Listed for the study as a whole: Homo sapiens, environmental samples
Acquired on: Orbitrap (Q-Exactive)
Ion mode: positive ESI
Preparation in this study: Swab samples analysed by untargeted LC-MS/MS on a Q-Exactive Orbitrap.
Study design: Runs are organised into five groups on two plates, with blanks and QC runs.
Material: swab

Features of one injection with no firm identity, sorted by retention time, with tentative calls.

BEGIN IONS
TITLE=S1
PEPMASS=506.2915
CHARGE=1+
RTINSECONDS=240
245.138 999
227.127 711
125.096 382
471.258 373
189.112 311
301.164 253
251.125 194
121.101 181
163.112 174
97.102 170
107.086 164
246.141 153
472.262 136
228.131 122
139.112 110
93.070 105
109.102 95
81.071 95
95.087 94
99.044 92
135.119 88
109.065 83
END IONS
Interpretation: By mass alone: 139.112 C9H15O+, 121.101 C9H13+, 109.102 C8H13+, 109.065 C7H9O+, 107.086 C8H11+, 99.044 C5H7O2+, 97.102 C7H13+, 93.070 C7H9+. Formula: undetermined. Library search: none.

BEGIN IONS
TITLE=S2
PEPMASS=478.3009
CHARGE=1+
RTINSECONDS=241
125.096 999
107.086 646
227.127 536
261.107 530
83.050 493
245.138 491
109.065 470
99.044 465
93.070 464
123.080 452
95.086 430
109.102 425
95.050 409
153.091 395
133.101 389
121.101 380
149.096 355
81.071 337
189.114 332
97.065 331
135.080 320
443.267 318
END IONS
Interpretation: Best ion formula, uncertain: C23H44NO9+. Estimated probability 0.58.
Peak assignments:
  245.138 = C12H21O5+
  227.127 = C12H19O4+
  189.114 = C12H15NO+•
  153.091 = C9H13O2+
  149.096 = C10H13O+
  133.101 = C10H13+
  121.101 = C9H13+
  109.102 = C8H13+
  109.065 = C7H9O+
  107.086 = C8H11+
  99.044 = C5H7O2+
  97.065 = C6H9O+
  95.086 = C7H11+
  95.050 = C6H7O+
  93.070 = C7H9+
  83.050 = C5H7O+
  81.071 = C6H9+

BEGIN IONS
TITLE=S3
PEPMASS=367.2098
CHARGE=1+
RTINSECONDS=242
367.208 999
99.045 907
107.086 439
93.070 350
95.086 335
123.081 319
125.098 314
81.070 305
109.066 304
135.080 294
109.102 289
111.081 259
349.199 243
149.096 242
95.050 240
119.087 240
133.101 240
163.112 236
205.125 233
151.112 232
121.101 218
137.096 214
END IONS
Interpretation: Mass differences fit H2O to 349.199. By mass alone: 163.112 C11H15O+, 151.112 C10H15O+, 149.096 C10H13O+, 137.096 C9H13O+, 133.101 C10H13+, 121.101 C9H13+, 111.081 C7H11O+, 109.102 C8H13+, 107.086 C8H11+, 99.045 C5H7O2+, 95.086 C7H11+, 95.050 C6H7O+, 93.070 C7H9+, 81.070 C6H9+. Formula: undetermined. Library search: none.

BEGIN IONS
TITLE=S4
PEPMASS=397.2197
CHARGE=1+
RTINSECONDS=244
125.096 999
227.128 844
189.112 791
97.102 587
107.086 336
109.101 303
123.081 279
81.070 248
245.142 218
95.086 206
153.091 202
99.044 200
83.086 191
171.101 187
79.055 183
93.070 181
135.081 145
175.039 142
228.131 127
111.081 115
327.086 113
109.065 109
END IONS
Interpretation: By mass alone: 111.081 C7H11O+, 109.101 C8H13+, 109.065 C7H9O+, 107.086 C8H11+, 99.044 C5H7O2+, 97.102 C7H13+, 95.086 C7H11+, 93.070 C7H9+, 83.086 C6H11+, 81.070 C6H9+, 79.055 C6H7+. Tentative formulas, best first: C19H34NaO7+ (score 0.25, explains 92%). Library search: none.

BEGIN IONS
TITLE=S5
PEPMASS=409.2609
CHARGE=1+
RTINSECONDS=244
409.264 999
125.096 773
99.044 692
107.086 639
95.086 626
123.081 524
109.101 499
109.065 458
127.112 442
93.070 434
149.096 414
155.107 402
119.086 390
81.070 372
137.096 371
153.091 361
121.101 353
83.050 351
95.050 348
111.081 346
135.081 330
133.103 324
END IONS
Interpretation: Tentative formulas, best first: C20H41O6S+ (score 0.74, explains 100%). Top candidate: [M+H]+ of C20H40O6S. Under C20H41O6S+: fragment formulas: 155.107 C9H15O2+, 153.091 C9H13O2+, 149.096 C10H13O+, 137.096 C9H13O+, 127.112 C8H15O+, 121.101 C9H13+, 119.086 C9H11+, 111.081 C7H11O+, 109.101 C8H13+, 109.065 C7H9O+, 107.086 C8H11+, 99.044 C5H7O2+, 95.086 C7H11+, 95.050 C6H7O+, 93.070 C7H9+, 83.050 C5H7O+, 81.070 C6H9+. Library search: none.

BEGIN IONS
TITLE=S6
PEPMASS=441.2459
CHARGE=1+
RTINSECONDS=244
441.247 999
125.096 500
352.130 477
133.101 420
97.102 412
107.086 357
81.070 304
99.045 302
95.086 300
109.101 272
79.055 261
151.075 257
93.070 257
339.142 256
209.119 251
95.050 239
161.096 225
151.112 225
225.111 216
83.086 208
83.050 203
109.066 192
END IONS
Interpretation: By mass alone: 151.112 C10H15O+, 133.101 C10H13+, 109.101 C8H13+, 107.086 C8H11+, 99.045 C5H7O2+, 97.102 C7H13+, 95.086 C7H11+, 95.050 C6H7O+, 93.070 C7H9+, 83.086 C6H11+, 83.050 C5H7O+, 81.070 C6H9+, 79.055 C6H7+. Formula: undetermined. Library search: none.

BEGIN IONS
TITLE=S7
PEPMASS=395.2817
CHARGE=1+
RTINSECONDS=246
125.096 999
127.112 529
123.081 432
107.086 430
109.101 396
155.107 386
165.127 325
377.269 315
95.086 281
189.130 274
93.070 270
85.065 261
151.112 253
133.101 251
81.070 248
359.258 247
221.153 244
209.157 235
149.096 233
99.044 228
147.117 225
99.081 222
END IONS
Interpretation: By mass alone: 155.107 C9H15O2+, 151.112 C10H15O+, 149.096 C10H13O+, 147.117 C11H15+, 133.101 C10H13+, 127.112 C8H15O+, 109.101 C8H13+, 107.086 C8H11+, 99.081 C6H11O+, 99.044 C5H7O2+, 95.086 C7H11+, 93.070 C7H9+, 85.065 C5H9O+, 81.070 C6H9+. Tentative formulas, best first: C22H40N2O2P+ (score 0.12, explains 82%); C20H43O5S+ (score 0.11, explains 82%). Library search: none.

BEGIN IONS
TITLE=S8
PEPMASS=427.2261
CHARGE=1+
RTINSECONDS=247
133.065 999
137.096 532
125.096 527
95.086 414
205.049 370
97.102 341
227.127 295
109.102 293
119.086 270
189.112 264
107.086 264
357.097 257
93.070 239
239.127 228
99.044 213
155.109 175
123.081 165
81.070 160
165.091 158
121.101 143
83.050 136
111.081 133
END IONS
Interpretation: By mass alone: 137.096 C9H13O+, 121.101 C9H13+, 119.086 C9H11+, 111.081 C7H11O+, 109.102 C8H13+, 107.086 C8H11+, 99.044 C5H7O2+, 97.102 C7H13+, 95.086 C7H11+, 93.070 C7H9+, 83.050 C5H7O+, 81.070 C6H9+. Formula: undetermined. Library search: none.
